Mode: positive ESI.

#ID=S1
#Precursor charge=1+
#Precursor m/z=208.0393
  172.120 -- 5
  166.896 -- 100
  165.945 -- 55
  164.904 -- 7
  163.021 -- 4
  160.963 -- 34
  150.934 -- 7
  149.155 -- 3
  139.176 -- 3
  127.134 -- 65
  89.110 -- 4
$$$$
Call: Reads as inorganic or metal-containing ion. Eluted at 19.2 min.

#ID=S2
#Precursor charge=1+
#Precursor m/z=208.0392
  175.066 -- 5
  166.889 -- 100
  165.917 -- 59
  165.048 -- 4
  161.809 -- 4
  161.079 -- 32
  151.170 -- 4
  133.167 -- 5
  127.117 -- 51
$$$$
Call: Reads as inorganic or metal-containing ion. This scan alone may not settle the call. Eluted at 19.2 min.

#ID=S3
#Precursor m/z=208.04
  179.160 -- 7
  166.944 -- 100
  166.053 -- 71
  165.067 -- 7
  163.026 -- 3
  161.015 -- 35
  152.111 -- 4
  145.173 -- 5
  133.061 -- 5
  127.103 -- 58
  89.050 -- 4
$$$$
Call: Reads as inorganic or metal-containing ion. This scan alone may not settle the call. Eluted at 19.3 min.

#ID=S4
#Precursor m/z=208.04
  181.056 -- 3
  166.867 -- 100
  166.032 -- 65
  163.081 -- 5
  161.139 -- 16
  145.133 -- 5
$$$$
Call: Reads as inorganic or metal-containing ion. This scan alone may not settle the call. Eluted at 19.3 min.

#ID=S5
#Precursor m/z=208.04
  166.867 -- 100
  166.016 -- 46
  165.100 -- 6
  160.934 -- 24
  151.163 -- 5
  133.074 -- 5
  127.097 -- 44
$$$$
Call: Reads as inorganic or metal-containing ion. This scan alone may not settle the call. Eluted at 19.3 min.

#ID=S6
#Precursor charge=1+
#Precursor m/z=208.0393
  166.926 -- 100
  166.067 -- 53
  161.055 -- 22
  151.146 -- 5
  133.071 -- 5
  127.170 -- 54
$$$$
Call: Reads as inorganic or metal-containing ion. This scan alone may not settle the call. Eluted at 19.3 min.

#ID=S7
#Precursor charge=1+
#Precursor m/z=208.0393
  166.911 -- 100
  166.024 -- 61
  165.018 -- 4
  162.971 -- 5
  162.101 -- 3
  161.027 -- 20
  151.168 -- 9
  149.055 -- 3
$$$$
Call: Reads as inorganic or metal-containing ion. This scan alone may not settle the call. Eluted at 19.3 min.

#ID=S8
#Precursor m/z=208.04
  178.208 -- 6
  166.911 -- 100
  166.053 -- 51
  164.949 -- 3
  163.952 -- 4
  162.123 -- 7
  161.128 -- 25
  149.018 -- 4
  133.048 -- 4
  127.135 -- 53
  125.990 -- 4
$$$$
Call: Reads as inorganic or metal-containing ion. This scan alone may not settle the call. Eluted at 19.4 min.

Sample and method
Species: Thalassiosira pseudonana
MS platform: Thermo Scientific LTQ FT Ultra
Run details: extract: 90:10 water:acetonitrile; method: reverse phase LC, LTQ FT Ultra, ESI positive
Title: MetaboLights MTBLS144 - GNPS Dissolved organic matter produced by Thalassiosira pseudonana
